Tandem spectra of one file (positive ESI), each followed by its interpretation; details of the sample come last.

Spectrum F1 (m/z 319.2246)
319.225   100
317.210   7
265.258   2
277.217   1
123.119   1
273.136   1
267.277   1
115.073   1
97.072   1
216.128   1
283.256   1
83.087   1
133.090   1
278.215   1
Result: The ion is C18H32NaO3+. This ion alone may not settle the call. tR 9.1 min.

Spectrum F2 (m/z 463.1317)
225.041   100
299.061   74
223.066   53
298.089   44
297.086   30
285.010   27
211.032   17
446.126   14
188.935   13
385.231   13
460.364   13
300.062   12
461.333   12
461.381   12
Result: No formula scored well. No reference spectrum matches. tR 9.8 min.

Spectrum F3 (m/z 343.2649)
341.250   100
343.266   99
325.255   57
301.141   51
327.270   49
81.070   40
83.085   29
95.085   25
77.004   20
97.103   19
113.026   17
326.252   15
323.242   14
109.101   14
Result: Best ion formula, uncertain: C23H35O2+. tR 8.8 min.

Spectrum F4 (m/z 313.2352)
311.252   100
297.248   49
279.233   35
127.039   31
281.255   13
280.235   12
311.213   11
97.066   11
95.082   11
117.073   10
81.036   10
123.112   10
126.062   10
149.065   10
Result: Best ion formula, uncertain: C18H33O4+. This spectrum alone may not be enough to confirm it. Some main peaks are unassigned, so the spectrum may be mixed. tR 9.3 min.

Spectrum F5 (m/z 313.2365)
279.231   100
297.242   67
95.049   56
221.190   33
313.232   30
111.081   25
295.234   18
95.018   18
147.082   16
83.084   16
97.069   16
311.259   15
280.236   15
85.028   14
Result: Best ion formula, uncertain: C18H33O4+. tR 8.8 min.

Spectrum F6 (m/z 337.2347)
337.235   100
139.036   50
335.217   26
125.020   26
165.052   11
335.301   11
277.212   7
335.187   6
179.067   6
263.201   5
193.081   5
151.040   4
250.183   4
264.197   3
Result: Best ion formula, uncertain: C18H34NaO4+. tR 9.2 min.
Peaks: 125.020 C4H6NaO3+; 139.036 C5H8NaO3+; 165.052 C7H10NaO3+; 179.067 C8H12NaO3+; 263.201 C17H27O2+ loss of CH7NaO2; 337.235 C18H34NaO4+ (precursor)

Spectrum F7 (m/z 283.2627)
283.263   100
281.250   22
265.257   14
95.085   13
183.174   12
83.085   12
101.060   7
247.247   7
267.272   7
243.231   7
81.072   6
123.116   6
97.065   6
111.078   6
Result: The ion is C18H35O2+. tR 9.0 min.

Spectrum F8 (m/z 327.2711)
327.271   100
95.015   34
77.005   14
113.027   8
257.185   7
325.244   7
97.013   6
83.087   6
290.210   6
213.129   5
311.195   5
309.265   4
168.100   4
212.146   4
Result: By mass alone: 83.087 C6H11+. No formula scored well. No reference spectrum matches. tR 8.4 min.

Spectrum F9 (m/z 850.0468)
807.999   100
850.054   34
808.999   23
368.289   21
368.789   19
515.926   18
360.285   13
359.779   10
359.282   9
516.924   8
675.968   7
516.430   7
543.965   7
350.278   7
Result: Losses from the precursor: C3H6 to 807.999. No formula scored well. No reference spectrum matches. tR 9.7 min.

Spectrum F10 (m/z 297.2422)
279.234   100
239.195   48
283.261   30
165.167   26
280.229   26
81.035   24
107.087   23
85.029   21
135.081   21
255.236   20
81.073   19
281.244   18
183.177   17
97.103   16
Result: By mass alone: 107.087 C8H11+, 85.029 C4H5O2+, 81.035 C5H5O+. No formula scored well. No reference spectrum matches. tR 9.4 min.

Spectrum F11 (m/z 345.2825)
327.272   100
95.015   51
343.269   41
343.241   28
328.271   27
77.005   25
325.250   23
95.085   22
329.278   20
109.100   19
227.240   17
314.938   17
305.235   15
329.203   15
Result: Losses from the precursor: H2O to 327.272. No formula scored well. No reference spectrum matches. tR 9.1 min.

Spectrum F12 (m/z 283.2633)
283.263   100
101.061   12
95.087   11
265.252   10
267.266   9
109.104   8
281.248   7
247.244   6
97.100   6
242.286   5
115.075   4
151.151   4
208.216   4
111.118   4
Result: The ion is C18H35O2+. tR 9.5 min.

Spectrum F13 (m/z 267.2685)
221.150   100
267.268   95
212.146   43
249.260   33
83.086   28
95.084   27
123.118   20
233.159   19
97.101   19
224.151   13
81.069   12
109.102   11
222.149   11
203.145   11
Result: The ion is C18H35O+. tR 9.4 min.

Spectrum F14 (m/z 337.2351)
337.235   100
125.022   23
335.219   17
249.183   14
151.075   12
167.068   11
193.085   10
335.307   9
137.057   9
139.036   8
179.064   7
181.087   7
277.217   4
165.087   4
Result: Best ion formula, uncertain: C18H34NaO4+. tR 8.7 min.
Peaks: 125.022 C4H6NaO3+; 137.057 C6H10NaO2+; 139.036 C5H8NaO3+; 151.075 C9H11O2+; 167.068 C7H12NaO3+; 193.085 C9H14NaO3+; 249.183 C14H26NaO2+ loss of C4H8O2; 277.217 C18H29O2+ loss of H5NaO2; 337.235 C18H34NaO4+ (precursor)

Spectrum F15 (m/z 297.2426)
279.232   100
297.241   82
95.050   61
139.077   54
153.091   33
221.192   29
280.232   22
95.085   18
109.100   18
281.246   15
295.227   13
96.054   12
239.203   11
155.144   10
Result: C18H33O3+; most likely C18H32O3 as [M+H]+. No structure assigned. tR 8.9 min.
Peaks: 95.050 C6H7O+; 95.085 C7H11+; 109.100 C8H13+; 153.091 C9H13O2+; 155.144 C10H19O+; 221.192 C15H25O+ loss of C3H8O2; 239.203 C15H27O2+ loss of C3H6O; 279.232 C18H31O2+ loss of H2O; 297.241 C18H33O3+ (precursor)

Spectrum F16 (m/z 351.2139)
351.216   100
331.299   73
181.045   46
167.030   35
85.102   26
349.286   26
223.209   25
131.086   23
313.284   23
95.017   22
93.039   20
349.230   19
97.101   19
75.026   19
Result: By mass alone: 131.086 C10H11+, 97.101 C7H13+, 85.102 C6H13+. No formula scored well. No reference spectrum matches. tR 8.6 min.

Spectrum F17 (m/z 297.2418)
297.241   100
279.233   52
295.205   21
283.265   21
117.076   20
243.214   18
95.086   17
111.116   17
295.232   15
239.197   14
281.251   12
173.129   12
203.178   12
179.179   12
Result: Best ion formula, uncertain: C18H33O3+. tR 10.0 min.

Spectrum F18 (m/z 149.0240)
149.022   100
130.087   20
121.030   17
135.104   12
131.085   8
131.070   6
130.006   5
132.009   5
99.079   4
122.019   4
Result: Best ion formula, uncertain: C8H5O3+. tR 8.7 min.

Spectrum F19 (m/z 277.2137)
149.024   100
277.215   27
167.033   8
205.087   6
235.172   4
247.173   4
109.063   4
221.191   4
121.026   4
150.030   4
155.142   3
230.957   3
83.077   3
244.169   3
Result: Best ion formula, uncertain: C16H30NaO2+. This ion alone may not settle the call. Some main peaks are unassigned, so the spectrum may be mixed. tR 8.7 min.

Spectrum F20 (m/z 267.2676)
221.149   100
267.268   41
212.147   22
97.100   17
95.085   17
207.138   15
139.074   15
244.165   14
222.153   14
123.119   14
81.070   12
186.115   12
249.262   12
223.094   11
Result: Best ion formula, uncertain: C18H35O+. A better scan would help confirm this. Some main peaks are unassigned, so the spectrum may be mixed. tR 8.5 min.

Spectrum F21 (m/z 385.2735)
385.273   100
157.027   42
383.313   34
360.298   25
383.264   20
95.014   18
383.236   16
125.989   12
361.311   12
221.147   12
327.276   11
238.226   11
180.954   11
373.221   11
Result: By mass alone: 95.014 C5H3O2+. No formula scored well. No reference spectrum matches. tR 10.0 min.

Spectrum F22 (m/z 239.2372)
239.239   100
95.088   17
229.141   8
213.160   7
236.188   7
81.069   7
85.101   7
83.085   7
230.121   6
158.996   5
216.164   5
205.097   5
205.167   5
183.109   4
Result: Best ion formula, uncertain: C16H31O+. tR 9.3 min.

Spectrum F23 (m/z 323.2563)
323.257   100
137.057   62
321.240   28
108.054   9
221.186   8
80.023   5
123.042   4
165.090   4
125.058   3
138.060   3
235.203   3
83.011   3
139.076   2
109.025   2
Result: By mass alone: 80.023 C3H2N3+. Candidate ion formulas, none certain: C18H36NaO3+, score 0.09. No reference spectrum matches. tR 10.1 min.

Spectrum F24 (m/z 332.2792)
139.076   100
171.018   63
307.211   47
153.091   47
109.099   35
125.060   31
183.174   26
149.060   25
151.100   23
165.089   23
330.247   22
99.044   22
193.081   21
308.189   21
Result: Best ion formula, uncertain: C18H38NO4+. This spectrum alone may not be enough to confirm it. tR 9.3 min.

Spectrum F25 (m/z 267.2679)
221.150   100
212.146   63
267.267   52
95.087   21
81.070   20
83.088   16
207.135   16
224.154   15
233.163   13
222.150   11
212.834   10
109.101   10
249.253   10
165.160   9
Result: The ion is C18H35O+. A better scan would help confirm this. Some main peaks are unassigned, so the spectrum may be mixed. tR 8.9 min.

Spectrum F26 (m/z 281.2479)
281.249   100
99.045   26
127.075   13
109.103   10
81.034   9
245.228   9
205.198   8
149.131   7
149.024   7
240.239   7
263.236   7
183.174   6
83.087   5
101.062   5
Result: C18H33O2+; most likely C18H32O2 as [M+H]+. No structure assigned. tR 8.6 min.

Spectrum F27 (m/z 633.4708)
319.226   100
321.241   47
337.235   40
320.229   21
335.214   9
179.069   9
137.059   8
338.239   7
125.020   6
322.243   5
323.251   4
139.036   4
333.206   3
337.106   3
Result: Best ion formula, uncertain: C36H66NaO7+. A better scan would help confirm this. tR 9.0 min.
Peaks: 125.020 C4H6NaO3+; 137.059 C8H9O2+; 179.069 C8H12NaO3+; 337.235 C18H34NaO4+

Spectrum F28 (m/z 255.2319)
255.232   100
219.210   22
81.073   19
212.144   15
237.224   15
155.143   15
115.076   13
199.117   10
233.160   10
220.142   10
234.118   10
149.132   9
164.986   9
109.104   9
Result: The ion is C16H31O2+. tR 8.5 min.

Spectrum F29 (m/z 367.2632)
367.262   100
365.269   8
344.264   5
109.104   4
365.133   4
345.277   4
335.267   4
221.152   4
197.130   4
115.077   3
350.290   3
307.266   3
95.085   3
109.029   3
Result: By mass alone: 115.077 C6H11O2+, 95.085 C7H11+. No formula scored well. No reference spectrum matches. tR 10.0 min.

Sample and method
Instrument: maXis
Sample metadata: run type: blank
Project: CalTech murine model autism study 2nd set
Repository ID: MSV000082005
